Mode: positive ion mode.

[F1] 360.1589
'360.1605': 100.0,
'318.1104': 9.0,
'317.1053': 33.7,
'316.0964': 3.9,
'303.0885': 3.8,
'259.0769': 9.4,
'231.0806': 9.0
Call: Ranked ion formulas (unconfirmed): C20H23FNO4+ 0.70. The first would be C20H22FNO4 as [M+H]+. Retention 705 s.

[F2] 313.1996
'224.1729': 8.4,
'223.1692': 49.0 C14H23O2+ (C3H6O3 lost),
'205.1591': 2.2,
'163.1484': 2.7,
'153.0906': 2.4,
'126.0633': 6.8,
'125.0595': 100.0 C7H9O2+,
'113.0598': 13.9 C6H9O2+,
'107.0851': 2.7,
'99.0440': 3.1,
'97.0646': 21.4 C6H9O+,
'95.0857': 2.2,
'93.0698': 2.3,
'81.0699': 3.1,
'79.0540': 3.5
Call: Likely formula C17H28O5 ([M+H]+, ion C17H29O5+). Retention 696 s.

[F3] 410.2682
'410.2700': 100.0 C26H36NO3+ (precursor),
'392.2589': 2.2 C26H34NO2+ (H2O lost),
'392.1529': 1.3,
'355.2465': 1.0,
'354.2433': 4.0 C23H32NO2+ (C3H4O lost),
'353.2587': 2.5,
'326.1710': 1.5,
'325.1670': 7.0 C20H23NO3+•,
'324.1619': 3.5,
'323.1767': 1.6,
'297.1581': 1.0,
'288.2317': 0.9,
'279.1963': 1.1,
'269.1412': 1.3,
'268.1332': 1.3,
'241.1370': 1.1,
'240.1378': 1.2,
'149.0833': 1.2,
'132.0806': 1.1,
'121.0476': 2.0,
'120.0444': 39.5 C7H6NO+,
'92.0492': 1.7 C6H6N+
Call: Best ion formula, uncertain: C26H36NO3+. Retention 725 s.

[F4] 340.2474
'340.2471': 23.0 C19H34NO4+ (precursor),
'322.2395': 6.7,
'295.2459': 18.2,
'294.2431': 100.0 C18H32NO2+ (CH2O2 lost),
'224.1722': 5.4,
'223.1692': 23.7 C14H23O2+,
'209.1545': 4.7,
'200.0013': 20.2,
'181.9903': 6.1,
'168.1472': 5.5,
'167.1433': 43.6 C11H19O+,
'157.9908': 9.3,
'132.1018': 16.1 C6H14NO2+,
'125.0596': 38.9 C7H9O2+,
'123.0446': 6.9 C7H7O2+,
'113.0594': 4.2 C6H9O2+,
'111.9847': 4.4,
'97.1007': 6.1 C7H13+,
'97.0654': 6.5 C6H9O+,
'87.0998': 4.9,
'86.0964': 75.3 C5H12N+,
'83.0854': 10.5 C6H11+
Call: Likely formula C19H33NO4 ([M+H]+, ion C19H34NO4+). Likely class: Carboxylic acids and derivatives. Retention 692 s.

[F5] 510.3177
'510.3179': 100.0 C24H49NO8P+ (precursor),
'493.3131': 5.7,
'492.3071': 24.1 C24H47NO7P+ (H2O lost),
'449.2679': 24.5,
'370.3028': 11.6,
'369.3007': 50.4 C22H41O4+,
'216.0625': 7.1 C5H15NO6P+,
'173.0211': 7.7 C3H10O6P+,
'155.0105': 29.8 C3H8O5P+,
'109.1013': 5.3 C8H13+,
'98.9836': 31.2 H4O4P+,
'95.0853': 9.8 C7H11+,
'81.0699': 6.4 C6H9+,
'75.0441': 5.9 C3H7O2+
Call: Likely formula C24H48NO8P ([M+H]+, ion C24H49NO8P+). Likely class: Glycerophospholipids. Retention 702 s.

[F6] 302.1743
'302.1757': 6.5 C18H24NO3+ (precursor),
'300.1958': 100.0,
'213.1104': 5.4,
'212.1072': 21.0 C14H14NO+ (C4H10O2 lost),
'198.0911': 10.9 C13H12NO+,
'189.0786': 5.8,
'184.0759': 18.4 C12H10NO+,
'173.0827': 8.9,
'172.0756': 8.6 C11H10NO+,
'162.0907': 5.4 C10H12NO+,
'153.0912': 29.9 C9H13O2+,
'151.0952': 5.4,
'150.0916': 67.7 C9H12NO+,
'144.0816': 5.9 C10H10N+,
'135.0808': 40.8 C9H11O+,
'132.0808': 36.8 C9H10N+,
'117.0574': 6.6,
'107.0856': 35.4 C8H11+,
'94.0730': 5.9,
'93.0699': 41.4 C7H9+,
'91.0546': 8.5 C7H7+,
'79.0540': 8.4 C6H7+
Call: Likely formula C18H23NO3 ([M+H]+, ion C18H24NO3+). Retention 647 s.

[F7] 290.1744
'288.2231': 84.8,
'175.0889': 9.9,
'174.0882': 9.5,
'173.0842': 6.3,
'138.0547': 20.5 C7H8NO2+,
'121.0475': 6.7,
'120.0445': 100.0 C7H6NO+,
'92.0491': 6.1 C6H6N+,
'83.0850': 4.5 C6H11+
Call: Best ion formula, uncertain: C17H24NO3+. Retention 702 s.

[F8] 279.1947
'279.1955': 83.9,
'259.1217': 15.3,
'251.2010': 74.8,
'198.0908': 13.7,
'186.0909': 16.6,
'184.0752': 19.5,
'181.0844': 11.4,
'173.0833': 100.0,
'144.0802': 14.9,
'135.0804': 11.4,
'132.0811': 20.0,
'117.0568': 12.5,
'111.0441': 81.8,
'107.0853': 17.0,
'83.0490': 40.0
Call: Mass differences fit CO to 251.2010. Low-mass fragments fit 135.0804 C9H11O+, 111.0441 C6H7O2+, 107.0853 C8H11+, 83.0490 C5H7O+. Retention 685 s.

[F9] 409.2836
'409.2851': 100.0 C26H37N2O2+ (precursor),
'354.2624': 1.5,
'353.2596': 9.1,
'324.1830': 2.1 C20H24N2O2+•,
'323.1747': 7.5 C20H23N2O2+ (C6H14 lost),
'311.1731': 0.9,
'298.1671': 6.3 C18H22N2O2+•,
'297.1599': 8.6 C18H21N2O2+,
'289.2367': 1.5,
'288.2311': 2.5 C19H30NO+,
'278.2132': 1.4,
'276.1591': 12.1,
'267.1503': 1.5,
'242.1399': 3.1,
'241.1338': 6.8 C15H17N2O+,
'227.1176': 1.7 C14H15N2O+,
'179.1302': 1.0,
'178.1235': 1.0,
'176.1069': 1.2 C11H14NO+,
'132.0805': 1.6 C9H10N+,
'120.0445': 1.8 C7H6NO+
Call: Likely formula C26H36N2O2 ([M+H]+, ion C26H37N2O2+). Retention 695 s.

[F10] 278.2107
'278.2115': 100.0 C17H28NO2+ (precursor),
'276.1962': 29.0,
'260.2016': 5.1 C17H26NO+ (H2O lost),
'233.1723': 5.5,
'232.2065': 9.6 C16H26N+ (CH2O2 lost),
'232.1705': 30.1,
'206.1902': 15.3 C14H24N+ (C3H4O2 lost),
'147.1027': 6.7,
'146.0964': 10.1 C10H12N+,
'138.0549': 6.7 C7H8NO2+,
'134.0969': 9.4 C9H12N+,
'134.0606': 5.3 C8H8NO+,
'132.0807': 10.5 C9H10N+,
'122.0599': 3.7 C7H8NO+,
'121.0873': 4.0,
'120.0812': 14.1 C8H10N+,
'120.0443': 24.7 C7H6NO+,
'119.0726': 3.8 C8H9N+•,
'118.0647': 4.8 C8H8N+,
'94.0650': 16.7 C6H8N+,
'80.0491': 4.7 C5H6N+,
'73.0281': 8.2 C3H5O2+
Call: Likely formula C17H27NO2 ([M+H]+, ion C17H28NO2+). Retention 724 s.
Structure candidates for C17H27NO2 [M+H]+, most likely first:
  CCCCCCCCNc1ccc(C(=O)CCO)cc1 (in silico) 0.06
  4-decyl-1-methylpyridin-1-ium-3-carboxylate, CCCCCCCCCCc1cc[n+](C)cc1C(=O)[O-] 0.04
  something else 0.90

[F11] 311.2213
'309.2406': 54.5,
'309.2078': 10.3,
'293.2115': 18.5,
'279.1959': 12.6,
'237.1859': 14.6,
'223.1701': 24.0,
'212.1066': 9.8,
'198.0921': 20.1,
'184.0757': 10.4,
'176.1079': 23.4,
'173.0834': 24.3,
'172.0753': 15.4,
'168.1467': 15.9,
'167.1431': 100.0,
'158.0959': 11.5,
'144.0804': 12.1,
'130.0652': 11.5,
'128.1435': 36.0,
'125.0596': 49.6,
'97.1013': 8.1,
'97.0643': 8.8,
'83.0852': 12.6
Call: Likely formula C18H30O4 ([M+H]+, ion C18H31O4+). Retention 711 s.

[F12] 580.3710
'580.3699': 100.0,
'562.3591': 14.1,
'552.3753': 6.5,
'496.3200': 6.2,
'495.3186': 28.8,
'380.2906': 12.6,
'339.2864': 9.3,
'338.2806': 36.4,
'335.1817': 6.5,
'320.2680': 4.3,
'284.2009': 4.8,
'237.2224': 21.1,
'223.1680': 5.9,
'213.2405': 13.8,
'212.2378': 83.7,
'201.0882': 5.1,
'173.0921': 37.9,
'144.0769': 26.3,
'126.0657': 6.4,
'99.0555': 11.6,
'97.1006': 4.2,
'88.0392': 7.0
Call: Low-mass fragments fit 173.0921 C7H13N2O3+, 144.0769 C5H10N3O2+, 126.0657 C5H8N3O+, 99.0555 C4H7N2O+, 88.0392 C3H6NO2+. Retention 700 s.

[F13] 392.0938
'392.0953': 85.0 C22H18NO4S+ (precursor),
'378.0784': 16.4 C21H16NO4S+ (CH2 lost),
'361.0746': 5.1,
'360.0710': 15.9,
'318.0534': 6.2,
'317.0510': 40.5 C19H11NO2S+•,
'300.0479': 32.3 C19H10NOS+ (C3H8O3 lost),
'273.0561': 18.2,
'272.0536': 100.0 C18H10NS+,
'261.0630': 12.3
Call: Best ion formula, uncertain: C22H18NO4S+. Retention 722 s.
Structure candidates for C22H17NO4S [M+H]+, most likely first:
  COC(=O)C(C(=O)OC)c1cc2ccccc2cc1-c1nc2ccccc2s1 0.09
  dimethyl 1-dibenzothiophen-3-ylazepine-2,3-dicarboxylate, COC(=O)C1=C(C(=O)OC)N(c2ccc3c(c2)sc2ccccc23)C=CC=C1 0.08
  something else 0.83

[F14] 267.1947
'267.1955': 13.7 C16H27O3+ (precursor),
'168.1464': 12.2,
'167.1433': 100.0 C11H19O+,
'97.1011': 8.1 C7H13+,
'95.0846': 2.3,
'85.0287': 8.7 C4H5O2+,
'83.0852': 13.3 C6H11+,
'81.0694': 2.5,
'69.0698': 2.8
Call: Likely formula C16H26O3 ([M+H]+, ion C16H27O3+). Retention 726 s.

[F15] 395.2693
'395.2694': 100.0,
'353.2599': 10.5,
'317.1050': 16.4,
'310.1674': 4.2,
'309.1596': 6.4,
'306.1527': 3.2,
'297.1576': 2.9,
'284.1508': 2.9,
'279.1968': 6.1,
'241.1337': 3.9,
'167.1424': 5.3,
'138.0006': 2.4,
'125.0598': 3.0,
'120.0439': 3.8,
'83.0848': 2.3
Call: Mass differences fit C2H2O to 353.2599. Low-mass fragments fit 125.0598 C7H9O2+, 120.0439 C7H6NO+. Retention 680 s.

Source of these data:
Sample origin: Burkholderia thailandensis
Acquired on: impact II
Material: bacterial culture extract
